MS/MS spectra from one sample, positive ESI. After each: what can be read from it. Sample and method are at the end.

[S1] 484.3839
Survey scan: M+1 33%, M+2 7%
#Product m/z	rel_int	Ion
57.0699	0.22	C4H9+
59.9199	0.12
71.0853	0.31	C5H11+
85.1010	0.45	C6H13+
89.0595	1.00	C4H9O2+
117.0907	0.21	C6H13O2+
128.1030	0.17
133.0854	0.41	C6H13O3+
177.1113	0.19	C8H17O4+
184.0725	0.18	C9H12O4+•
Result: [M+NH4]+ of C24H50O8; a weak lead is CCCCCCCCCCOCCOCCOCCOCCOCCOCCOCCO or something close to it. Class: Organooxygen compounds. (p = 0.64). Eluted at 345 s.
Chance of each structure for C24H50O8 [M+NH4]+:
CCCCCCCCCCOCCOCCOCCOCCOCCOCCOCCO: 64%
not listed: 36%

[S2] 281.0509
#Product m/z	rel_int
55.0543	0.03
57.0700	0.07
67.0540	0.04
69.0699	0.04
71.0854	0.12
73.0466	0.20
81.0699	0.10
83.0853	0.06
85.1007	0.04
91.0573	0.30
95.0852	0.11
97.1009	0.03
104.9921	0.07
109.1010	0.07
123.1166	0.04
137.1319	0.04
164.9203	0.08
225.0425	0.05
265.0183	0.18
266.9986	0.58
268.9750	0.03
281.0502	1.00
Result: Likely siloxane background ion. (p = 0.95). Eluted at 351 s.

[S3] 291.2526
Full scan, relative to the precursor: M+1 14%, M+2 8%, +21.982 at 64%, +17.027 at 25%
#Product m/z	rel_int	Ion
57.0700	0.98	C4H9+
69.0334	0.11	C4H5O+
71.0853	0.88	C5H11+
85.1010	0.87	C6H13+
89.0595	1.00
112.0663	0.09
126.9190	0.08
131.0194	0.09
131.0842	0.08
133.0853	0.16
151.0963	0.31	C6H15O4+
154.9998	0.10
172.0148	0.11
173.0107	0.37
175.1106	0.11
249.1836	0.66
Result: [M+H]+ of C16H34O4; a weak lead is 2-[2-(2-decoxyethoxy)ethoxy]ethanol, CCCCCCCCCCOCCOCCOCCO or something close to it. Class: Organooxygen compounds. (p = 0.50). Eluted at 350 s.
Chance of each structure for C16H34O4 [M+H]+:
2-[2-(2-decoxyethoxy)ethoxy]ethanol, CCCCCCCCCCOCCOCCOCCO: 43%
not listed: 57%

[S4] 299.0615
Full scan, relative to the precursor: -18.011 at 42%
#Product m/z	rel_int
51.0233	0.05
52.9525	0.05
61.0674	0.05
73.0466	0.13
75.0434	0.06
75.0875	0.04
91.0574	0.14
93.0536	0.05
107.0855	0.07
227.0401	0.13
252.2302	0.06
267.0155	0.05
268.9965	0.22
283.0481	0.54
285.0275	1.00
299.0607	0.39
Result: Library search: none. No confident formula. Small ions: 75.0434 C3H7O2+. Eluted at 348 s.

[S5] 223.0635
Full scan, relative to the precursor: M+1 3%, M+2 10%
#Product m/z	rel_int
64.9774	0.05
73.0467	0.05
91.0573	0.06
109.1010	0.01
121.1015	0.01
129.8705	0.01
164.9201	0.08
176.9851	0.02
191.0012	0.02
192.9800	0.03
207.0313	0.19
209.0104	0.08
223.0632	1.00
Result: Likely siloxane background ion. (p = 0.95). Eluted at 350 s.

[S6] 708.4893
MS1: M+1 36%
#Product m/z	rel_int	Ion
89.0594	1.00	C4H9O2+ (piece *CCOCCO)
133.0861	0.71	C6H13O3+ (piece *CCOCCOCCO)
303.2871	0.45
373.3243	0.52
484.9587	0.58
Result: [M+NH4]+ of C36H66O12, probably Octoxynol-11, CC(C)(C)CC(C)(C)c1ccc(OCCOCCOCCOCCOCCOCCOCCOCCOCCOCCOCCO)cc1. This scan alone may not settle the call. (p = 0.71). Eluted at 352 s.
Chance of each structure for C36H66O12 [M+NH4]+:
Octoxynol-11, CC(C)(C)CC(C)(C)c1ccc(OCCOCCOCCOCCOCCOCCOCCOCCOCCOCCOCCO)cc1: 71%
CCCCCCCCc1ccc(OCCOCCOCCOCCOCCOCCOCCOCCOCCOCCOCCO)cc1: 3%
not listed: 26%

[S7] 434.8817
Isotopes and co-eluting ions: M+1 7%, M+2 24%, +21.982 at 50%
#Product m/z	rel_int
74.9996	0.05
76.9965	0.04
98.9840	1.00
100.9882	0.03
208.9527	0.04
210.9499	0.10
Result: Likely inorganic or metal-containing ion. (p = 0.80). Eluted at 344 s.

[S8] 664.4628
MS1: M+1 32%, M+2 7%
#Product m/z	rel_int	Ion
57.0702	0.20	C4H9+
87.0441	0.25	C4H7O2+
89.0596	1.00	C4H9O2+
115.0732	0.22
233.1897	0.24	C16H25O+
277.2161	0.33	C18H29O2+
306.1772	0.23
358.4188	0.24
443.7307	0.25
492.0952	0.25
521.0389	0.25
Result: Tentative composition C34H66NO11+. (p = 0.56). Eluted at 355 s.
Chance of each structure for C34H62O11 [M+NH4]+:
Oxtoxynol-10, CC(C)(C)CC(C)(C)c1ccc(OCCOCCOCCOCCOCCOCCOCCOCCOCCOCCO)cc1: 22%
CC(C)(C)c1ccc(OCCOCCOCCOCCOCCOCCOCCOCCOCCOCCO)c(C(C)(C)C)c1: 4%
not listed: 74%

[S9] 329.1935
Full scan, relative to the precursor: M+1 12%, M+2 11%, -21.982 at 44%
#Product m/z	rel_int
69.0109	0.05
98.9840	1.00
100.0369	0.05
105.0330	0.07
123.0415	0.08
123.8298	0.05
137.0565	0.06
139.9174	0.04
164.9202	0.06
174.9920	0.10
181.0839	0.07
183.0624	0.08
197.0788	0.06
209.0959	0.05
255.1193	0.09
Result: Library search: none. Ranked ion formulas (unconfirmed): C15H30NaO6+ (57% of fragment height). Eluted at 353 s.

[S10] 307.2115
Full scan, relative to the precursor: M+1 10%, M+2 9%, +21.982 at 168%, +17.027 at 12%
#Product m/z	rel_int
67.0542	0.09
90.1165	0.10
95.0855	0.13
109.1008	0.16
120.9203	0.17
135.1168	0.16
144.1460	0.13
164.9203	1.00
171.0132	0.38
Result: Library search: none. No confident formula. Small ions: 95.0855 C7H11+, 67.0542 C5H7+. Eluted at 346 s.

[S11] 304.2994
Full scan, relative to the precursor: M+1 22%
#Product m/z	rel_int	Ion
58.0652	0.13	C3H8N+
74.0597	0.01
91.0540	0.43	C7H7+
122.0810	0.02
153.0397	0.01
185.0293	0.02
212.2368	0.31	C14H30N+ (loss of C7H8)
304.2992	1.00	C21H38N+ precursor
Result: [M]+ of C21H38N; a weak lead is Benzododecinium, CCCCCCCCCCCC[N+](C)(C)Cc1ccccc1 or something close to it. This spectrum alone may not be enough to confirm it. (p = 0.60). Eluted at 346 s.
Chance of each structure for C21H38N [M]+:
Benzododecinium, CCCCCCCCCCCC[N+](C)(C)Cc1ccccc1: 60%
not listed: 40%

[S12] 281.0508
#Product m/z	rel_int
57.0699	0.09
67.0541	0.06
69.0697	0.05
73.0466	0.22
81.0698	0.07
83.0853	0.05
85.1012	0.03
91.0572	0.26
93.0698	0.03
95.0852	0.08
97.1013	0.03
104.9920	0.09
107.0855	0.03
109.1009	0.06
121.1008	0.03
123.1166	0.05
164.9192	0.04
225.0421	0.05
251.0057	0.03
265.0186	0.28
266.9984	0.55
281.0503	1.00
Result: Likely siloxane background ion. (p = 0.95). Eluted at 344 s.

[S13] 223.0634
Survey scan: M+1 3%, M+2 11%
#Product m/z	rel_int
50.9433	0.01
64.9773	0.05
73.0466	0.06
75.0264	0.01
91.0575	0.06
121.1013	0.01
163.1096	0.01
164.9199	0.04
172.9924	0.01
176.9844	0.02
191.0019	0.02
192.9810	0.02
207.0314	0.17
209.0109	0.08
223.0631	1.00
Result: Likely siloxane background ion. (p = 0.95). Eluted at 344 s.

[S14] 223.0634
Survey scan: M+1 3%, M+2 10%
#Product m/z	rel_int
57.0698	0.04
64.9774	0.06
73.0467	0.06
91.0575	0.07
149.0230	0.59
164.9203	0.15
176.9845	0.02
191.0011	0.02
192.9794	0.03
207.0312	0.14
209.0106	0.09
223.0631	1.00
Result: Likely siloxane background ion. This scan alone may not settle the call. (p = 0.93). Eluted at 356 s.

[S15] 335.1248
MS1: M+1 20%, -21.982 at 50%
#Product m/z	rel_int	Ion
57.0701	0.13	C4H9+
71.0854	0.22	C5H11+
85.1012	0.16	C6H13+
89.0595	0.35
98.8626	0.10
133.0856	0.12
154.8161	0.10
164.9205	0.16
335.1239	1.00	C19H20NaO4+ precursor
Result: Likely Benzyl butyl phthalate, CCCCOC(=O)c1ccccc1C(=O)OCc1ccccc1 or a close isomer (C19H20O4, [M+Na]+). Class: Benzene and substituted derivatives. This ion alone may not settle the call. (p = 0.87). Eluted at 356 s.

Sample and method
Organism or sample type: Homo sapiens
Instrument: Thermo Q Exactive Orbitrap
Material: lung cancer cells
Strain: A549
Genotype: wild type
Treatment: 13C3 serine tracer
Time: 24 hours
Method: reversed phase C18, positive mode
Title: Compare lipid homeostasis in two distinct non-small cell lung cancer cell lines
